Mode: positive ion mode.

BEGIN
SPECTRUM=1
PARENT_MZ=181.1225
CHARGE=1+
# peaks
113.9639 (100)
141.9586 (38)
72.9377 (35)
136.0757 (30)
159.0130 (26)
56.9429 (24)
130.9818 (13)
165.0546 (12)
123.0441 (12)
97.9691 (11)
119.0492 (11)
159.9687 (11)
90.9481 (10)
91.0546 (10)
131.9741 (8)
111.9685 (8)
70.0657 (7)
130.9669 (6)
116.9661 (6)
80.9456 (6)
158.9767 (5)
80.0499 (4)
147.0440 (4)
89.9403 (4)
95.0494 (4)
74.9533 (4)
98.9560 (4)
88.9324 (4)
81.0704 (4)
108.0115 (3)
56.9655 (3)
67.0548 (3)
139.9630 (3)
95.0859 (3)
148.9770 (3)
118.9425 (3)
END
Fragments with one fitting formula: 91.0546 C7H7+. RT 0.6 min.

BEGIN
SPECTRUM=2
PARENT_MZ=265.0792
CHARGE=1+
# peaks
122.0714 (100)
132.0768 (77)
206.0229 (58)
85.0289 (35) <C4H5O2+>
246.1335 (32)
153.0408 (32)
263.0960 (27)
144.0480 (26)
90.0554 (23) <C3H8NO2+>
81.0705 (23) <C6H9+>
200.1283 (21)
69.0706 (20) <C5H9+>
265.0775 (20) <C10H14N2NaO5+ precursor>
95.0858 (18) <C7H11+>
128.9502 (17)
67.0548 (17) <C5H7+>
61.0403 (17)
126.0216 (16)
84.0811 (15) <C5H10N+>
210.9479 (15)
108.9957 (14)
81.0453 (14) <C4H5N2+>
86.0969 (14) <C5H12N+>
86.0322 (14)
228.1230 (14)
70.0658 (14) <C4H8N+>
120.0809 (13) <C8H10N+>
98.9758 (12)
263.1667 (12)
107.0859 (11) <C8H11+>
93.0704 (11) <C7H9+>
154.9416 (11)
97.0651 (11) <C6H9O+>
136.0060 (11)
222.9678 (11)
247.2410 (11)
END
Likely formula C10H14N2O5 ([M+Na]+, ion C10H14N2NaO5+). Confidence 0.81. RT 0.5 min.
Chance of each structure for C10H14N2O5 [M+Na]+: Thymidine, Cc1cn(C2CC(O)C(CO)O2)c(=O)[nH]c1=O, p=0.15; other, p=0.85

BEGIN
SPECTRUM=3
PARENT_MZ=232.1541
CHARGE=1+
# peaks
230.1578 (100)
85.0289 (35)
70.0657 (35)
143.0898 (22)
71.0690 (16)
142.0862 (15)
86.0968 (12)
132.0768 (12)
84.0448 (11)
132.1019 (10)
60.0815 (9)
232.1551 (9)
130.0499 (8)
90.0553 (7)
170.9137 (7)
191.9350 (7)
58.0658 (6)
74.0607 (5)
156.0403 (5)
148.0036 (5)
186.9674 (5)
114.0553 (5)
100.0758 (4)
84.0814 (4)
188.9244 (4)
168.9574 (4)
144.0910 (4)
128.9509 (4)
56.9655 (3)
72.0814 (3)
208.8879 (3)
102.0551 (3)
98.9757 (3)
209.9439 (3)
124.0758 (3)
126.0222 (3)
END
The ion is C11H22NO4+. A better scan would help confirm this. RT 0.4 min.

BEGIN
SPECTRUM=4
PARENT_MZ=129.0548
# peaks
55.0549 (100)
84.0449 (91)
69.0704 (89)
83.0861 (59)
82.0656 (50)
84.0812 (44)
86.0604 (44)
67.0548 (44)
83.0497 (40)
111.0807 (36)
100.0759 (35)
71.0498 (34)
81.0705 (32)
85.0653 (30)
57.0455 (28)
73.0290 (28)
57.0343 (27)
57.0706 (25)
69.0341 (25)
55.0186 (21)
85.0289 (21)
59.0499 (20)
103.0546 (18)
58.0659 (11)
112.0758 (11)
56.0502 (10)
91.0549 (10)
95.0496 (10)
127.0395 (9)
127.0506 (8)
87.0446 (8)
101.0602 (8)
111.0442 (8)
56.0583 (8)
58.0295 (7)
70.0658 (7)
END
Precursor loses CO2 to 85.0653, CH2O2 to 83.0497, C2H4O2 to 69.0341, C2H2O3 to 55.0549. Fragments with one fitting formula: 127.0395 C6H7O3+, 101.0602 C5H9O2+, 95.0496 C6H7O+, 91.0549 C7H7+, 87.0446 C4H7O2+, 85.0653 C5H9O+, 85.0289 C4H5O2+, 84.0449 C4H6NO+, 83.0497 C5H7O+, 81.0705 C6H9+, 73.0290 C3H5O2+, 71.0498 C4H7O+, 69.0704 C5H9+, 69.0341 C4H5O+, 67.0548 C5H7+, 59.0499 C3H7O+, 58.0295 C2H4NO+, 57.0706 C4H9+, 57.0455 C2H5N2+, 57.0343 C3H5O+, 56.0502 C3H6N+, 55.0549 C4H7+, 55.0186 C3H3O+. Commonly read as 84.0449 (glutamate or glutamine fragment), though other structures fit. RT 0.2 min.

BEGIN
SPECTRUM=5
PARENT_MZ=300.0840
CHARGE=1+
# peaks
202.1074 (100) <C9H16NO4+ (loss of H3PO4)>
136.0618 (39) <C4H10NO4+>
85.0289 (33) <C4H5O2+>
166.0726 (28)
285.9252 (25)
142.0863 (16) <C7H12NO2+>
124.0757 (15) <C7H10NO+>
98.0239 (14) <C4H4NO2+>
70.0658 (14) <C4H8N+>
137.0457 (14) <C4H9O5+>
169.0353 (13)
203.1114 (11)
112.0998 (11)
111.0442 (10) <C6H7O2+>
116.0343 (10) <C4H6NO3+>
73.0291 (10) <C3H5O2+>
120.0811 (10) <C8H10N+>
154.9416 (9)
280.1179 (9)
196.9324 (9)
70.0294 (9) <C3H4NO+>
184.0967 (9)
83.0497 (9) <C5H7O+>
84.0813 (8) <C5H10N+>
95.0495 (8) <C6H7O+>
69.0704 (8) <C5H9+>
56.9655 (8)
136.9310 (8)
97.0290 (7) <C5H5O2+>
153.0406 (7)
81.0705 (7) <C6H9+>
57.0706 (7) <C4H9+>
60.0815 (7) <C3H10N+>
67.0549 (7) <C5H7+>
262.1079 (6)
180.8945 (6)
END
[M+H]+ of C9H18NO8P; best candidate, uncertain: Phosphopantothenic acid, CC(C)(COP(=O)(O)O)C(O)C(=O)NCCC(=O)O. Confidence 0.64. RT 0.4 min.
Chance of each structure for C9H18NO8P [M+H]+: Phosphopantothenic acid, CC(C)(COP(=O)(O)O)C(O)C(=O)NCCC(=O)O, p=0.64; CC(C)(CO)C(O)C(=O)NCCC(=O)OP(=O)(O)O, p=0.05; CC(C)(CO)C(OP(=O)(O)O)C(=O)NCCC(=O)O, p=0.03; other, p=0.28

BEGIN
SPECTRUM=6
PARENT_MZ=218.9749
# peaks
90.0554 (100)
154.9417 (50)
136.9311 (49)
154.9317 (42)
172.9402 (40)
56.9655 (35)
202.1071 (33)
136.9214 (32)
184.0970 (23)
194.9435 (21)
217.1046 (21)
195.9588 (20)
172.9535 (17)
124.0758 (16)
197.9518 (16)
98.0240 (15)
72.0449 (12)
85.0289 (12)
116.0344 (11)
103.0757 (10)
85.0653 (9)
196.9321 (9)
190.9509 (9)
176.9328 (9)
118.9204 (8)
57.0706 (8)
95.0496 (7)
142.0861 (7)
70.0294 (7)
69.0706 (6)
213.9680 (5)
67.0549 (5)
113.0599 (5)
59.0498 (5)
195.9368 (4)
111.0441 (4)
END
Likely inorganic or metal-containing ion. A better scan would help confirm this. Confidence 0.78. RT 0.7 min.

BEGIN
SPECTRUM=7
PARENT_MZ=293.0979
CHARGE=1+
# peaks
160.0603 (100) <C6H10NO4+>
132.0655 (76) <C5H10NO3+>
188.9246 (31)
170.9138 (31)
268.8904 (27)
293.0974 (25) <C10H17N2O8+ precursor>
86.0605 (23) <C4H8NO+>
250.8802 (19)
88.0398 (15) <C3H6NO2+>
114.0551 (15) <C5H8NO2+>
74.0606 (15) <C3H8NO+>
154.9416 (13)
136.9310 (10)
60.0451 (10) <C2H6NO+>
102.0553 (8) <C4H8NO2+>
70.0657 (8) <C4H8N+>
252.9076 (8)
172.9531 (8)
56.0503 (7) <C3H6N+>
161.0643 (7)
193.9302 (7)
159.0276 (6)
121.0284 (6) <C7H5O2+>
137.0459 (5)
126.0220 (5)
84.0450 (5) <C4H6NO+>
133.0690 (4)
247.0919 (4)
270.9204 (4)
181.9791 (4)
81.0703 (3)
190.9255 (3)
274.0930 (3)
67.0549 (2)
60.0562 (2)
120.0812 (2)
END
[M+H]+ of C10H16N2O8; best candidate, uncertain: EDTA, O=C(O)CN(CCN(CC(=O)O)CC(=O)O)CC(=O)O. Class: Carboxylic acids and derivatives. Confidence 0.59. RT 0.6 min.
Chance of each structure for C10H16N2O8 [M+H]+: EDTA, O=C(O)CN(CCN(CC(=O)O)CC(=O)O)CC(=O)O, p=0.59; O=COCN(CCN(COC=O)CC(=O)O)CC(=O)O, p=0.05; O=CC(O)N(CCN(CC(=O)O)CC(=O)O)CC(=O)O, p=0.04; CC(=O)ON(CCN(CC(=O)O)CC(=O)O)CC(=O)O, p=0.04; other, p=0.28

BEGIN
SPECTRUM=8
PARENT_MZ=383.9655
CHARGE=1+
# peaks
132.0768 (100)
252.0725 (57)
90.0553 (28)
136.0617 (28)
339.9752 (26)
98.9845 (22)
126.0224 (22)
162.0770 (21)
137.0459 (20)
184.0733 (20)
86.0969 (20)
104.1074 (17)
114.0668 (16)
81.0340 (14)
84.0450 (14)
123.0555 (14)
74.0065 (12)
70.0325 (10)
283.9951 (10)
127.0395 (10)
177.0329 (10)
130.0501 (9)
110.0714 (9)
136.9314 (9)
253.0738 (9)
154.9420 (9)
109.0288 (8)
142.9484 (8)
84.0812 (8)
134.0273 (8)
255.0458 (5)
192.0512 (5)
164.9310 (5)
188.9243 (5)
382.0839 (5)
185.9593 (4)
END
Fragments with one fitting formula: 130.0501 C5H8NO3+, 127.0395 C6H7O3+, 123.0555 C6H7N2O+, 110.0714 C5H8N3+, 109.0288 C6H5O2+, 104.1074 C5H14NO+, 90.0553 C3H8NO2+, 86.0969 C5H12N+, 84.0812 C5H10N+, 84.0450 C4H6NO+, 81.0340 C5H5O+. Commonly read as 104.1074 (choline), though other structures fit. RT 0.4 min.

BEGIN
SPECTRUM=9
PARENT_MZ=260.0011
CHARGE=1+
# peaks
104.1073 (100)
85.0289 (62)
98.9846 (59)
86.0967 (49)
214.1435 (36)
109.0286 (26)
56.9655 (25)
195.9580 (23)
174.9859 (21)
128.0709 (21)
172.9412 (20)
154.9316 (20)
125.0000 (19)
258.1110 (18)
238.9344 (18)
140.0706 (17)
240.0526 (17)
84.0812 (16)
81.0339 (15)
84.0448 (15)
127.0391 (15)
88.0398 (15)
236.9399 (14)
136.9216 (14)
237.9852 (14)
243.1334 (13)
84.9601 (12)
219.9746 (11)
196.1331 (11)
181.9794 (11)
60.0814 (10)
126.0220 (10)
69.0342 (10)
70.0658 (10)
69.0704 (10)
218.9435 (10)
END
No annotation. RT 0.7 min.

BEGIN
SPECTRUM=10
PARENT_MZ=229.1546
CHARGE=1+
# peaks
229.1544 (100) <C11H21N2O3+ precursor>
70.0657 (27) <C4H8N+>
142.0862 (26) <C7H12NO2+ (loss of C4H9NO)>
60.0815 (6) <C3H10N+>
86.0968 (6) <C5H12N+>
116.0706 (5) <C5H10NO2+>
58.0658 (4) <C3H8N+>
84.9601 (4)
69.0704 (4) <C5H9+>
200.9194 (4)
113.9639 (4)
95.0858 (4) <C7H11+>
148.9772 (4)
130.9663 (4)
187.9174 (3)
114.0551 (3) <C5H8NO2+>
81.0703 (3) <C6H9+>
206.9632 (3)
67.0548 (3) <C5H7+>
55.9351 (3)
196.1079 (3)
124.0757 (3) <C7H10NO+>
55.0549 (3) <C4H7+>
150.1023 (3)
128.9506 (2)
84.0448 (2) <C4H6NO+>
56.9654 (2)
109.1017 (2) <C8H13+>
72.0813 (2) <C4H10N+>
136.9313 (2)
131.0014 (2)
72.9377 (2)
57.0706 (2) <C4H9+>
83.0861 (2) <C6H11+>
154.9417 (2)
60.0564 (2)
END
Ion formula probably C11H21N2O3+. Confidence 0.55. RT 1.2 min.

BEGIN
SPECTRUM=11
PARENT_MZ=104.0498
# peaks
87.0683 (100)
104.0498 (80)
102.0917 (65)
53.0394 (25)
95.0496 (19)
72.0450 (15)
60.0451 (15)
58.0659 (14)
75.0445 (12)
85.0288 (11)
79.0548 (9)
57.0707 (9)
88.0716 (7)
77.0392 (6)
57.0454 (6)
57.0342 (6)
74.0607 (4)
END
Ion formula probably C7H6N+. Another ion of the same compound would help confirm this. Some main peaks are unassigned, so the spectrum may be mixed. RT 0.2 min.

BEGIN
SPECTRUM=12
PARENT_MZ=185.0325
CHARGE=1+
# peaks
86.0969 (100)
124.9999 (77) <C4H6KO2+ (loss of CH4N2O)>
60.0815 (19) <C3H10N+>
98.9844 (14) <C2H4KO2+ (loss of C3H6N2O)>
71.0737 (8)
140.0705 (8)
114.9564 (7)
137.0792 (7)
87.1001 (6)
113.9638 (5)
116.9719 (5)
156.9752 (4)
70.0658 (3)
168.0657 (3)
117.9798 (2)
115.9640 (2)
183.0746 (2)
104.1073 (2)
166.0575 (2)
END
Ion formula probably C5H10KN2O3+. Another ion of the same compound would help confirm this. Confidence 0.64. RT 0.3 min.

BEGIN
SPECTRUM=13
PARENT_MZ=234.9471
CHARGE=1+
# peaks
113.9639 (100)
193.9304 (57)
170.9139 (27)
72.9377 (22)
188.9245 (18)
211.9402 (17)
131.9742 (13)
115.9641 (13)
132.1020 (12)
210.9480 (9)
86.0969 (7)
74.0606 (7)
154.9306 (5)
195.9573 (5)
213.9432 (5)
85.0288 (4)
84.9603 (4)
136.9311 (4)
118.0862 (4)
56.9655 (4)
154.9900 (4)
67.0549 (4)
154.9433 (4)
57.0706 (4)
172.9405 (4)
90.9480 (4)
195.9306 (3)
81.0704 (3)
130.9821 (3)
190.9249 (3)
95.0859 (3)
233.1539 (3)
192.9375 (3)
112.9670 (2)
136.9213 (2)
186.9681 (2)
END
Likely inorganic or metal-containing ion. Confidence 0.80. RT 0.6 min.

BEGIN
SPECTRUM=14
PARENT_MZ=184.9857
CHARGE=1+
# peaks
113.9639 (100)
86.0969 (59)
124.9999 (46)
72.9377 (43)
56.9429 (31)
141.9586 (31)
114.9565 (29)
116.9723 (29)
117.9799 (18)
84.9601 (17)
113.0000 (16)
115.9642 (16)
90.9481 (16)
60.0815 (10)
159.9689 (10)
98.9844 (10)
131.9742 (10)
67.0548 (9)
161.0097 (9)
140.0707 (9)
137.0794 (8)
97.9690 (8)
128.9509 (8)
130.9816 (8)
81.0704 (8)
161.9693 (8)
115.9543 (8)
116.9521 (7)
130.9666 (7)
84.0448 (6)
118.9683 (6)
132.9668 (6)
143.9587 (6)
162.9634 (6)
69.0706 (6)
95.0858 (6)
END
Likely inorganic or metal-containing ion. A better scan would help confirm this. Confidence 0.78. RT 0.4 min.

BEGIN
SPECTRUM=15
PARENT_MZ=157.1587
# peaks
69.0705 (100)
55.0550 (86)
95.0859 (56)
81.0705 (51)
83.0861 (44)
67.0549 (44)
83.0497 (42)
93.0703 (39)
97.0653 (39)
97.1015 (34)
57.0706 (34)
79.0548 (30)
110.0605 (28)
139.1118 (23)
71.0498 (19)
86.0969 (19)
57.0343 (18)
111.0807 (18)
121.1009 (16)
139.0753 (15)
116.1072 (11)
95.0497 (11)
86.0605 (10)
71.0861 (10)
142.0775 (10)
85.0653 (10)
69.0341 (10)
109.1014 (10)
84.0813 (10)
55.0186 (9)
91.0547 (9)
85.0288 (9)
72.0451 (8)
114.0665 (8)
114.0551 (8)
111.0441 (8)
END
Fragments with one fitting formula: 97.1015 C7H13+, 86.0969 C5H12N+, 85.0653 C5H9O+, 84.0813 C5H10N+, 83.0861 C6H11+, 71.0861 C5H11+, 71.0498 C4H7O+, 69.0705 C5H9+, 57.0706 C4H9+, 57.0343 C3H5O+, 55.0550 C4H7+. Commonly read as 86.0969 (leucine or isoleucine immonium), though other structures fit. RT 0.2 min.

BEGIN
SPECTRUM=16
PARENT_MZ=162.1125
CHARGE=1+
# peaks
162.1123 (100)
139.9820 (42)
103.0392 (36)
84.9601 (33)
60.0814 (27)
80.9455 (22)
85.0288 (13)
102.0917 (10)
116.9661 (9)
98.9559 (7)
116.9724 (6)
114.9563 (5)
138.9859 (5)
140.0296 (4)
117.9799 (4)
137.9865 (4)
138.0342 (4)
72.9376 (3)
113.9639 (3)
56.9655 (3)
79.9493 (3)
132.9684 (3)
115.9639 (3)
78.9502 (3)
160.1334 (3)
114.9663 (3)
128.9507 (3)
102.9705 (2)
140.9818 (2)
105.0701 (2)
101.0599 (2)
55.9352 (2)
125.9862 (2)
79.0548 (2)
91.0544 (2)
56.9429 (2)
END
The ion is C7H16NO3+. A better scan would help confirm this. RT 1.2 min.

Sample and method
Species: Mus musculus
MS platform: Q Exactive
Preparation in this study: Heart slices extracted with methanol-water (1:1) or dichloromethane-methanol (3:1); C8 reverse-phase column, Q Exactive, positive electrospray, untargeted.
Extract: methanol-water (1:1)
Latitude and longitude as deposited: 35.19 N, 97.44 W
Method: C8 column, positive mode, Q Exactive
Material: heart slices
Title: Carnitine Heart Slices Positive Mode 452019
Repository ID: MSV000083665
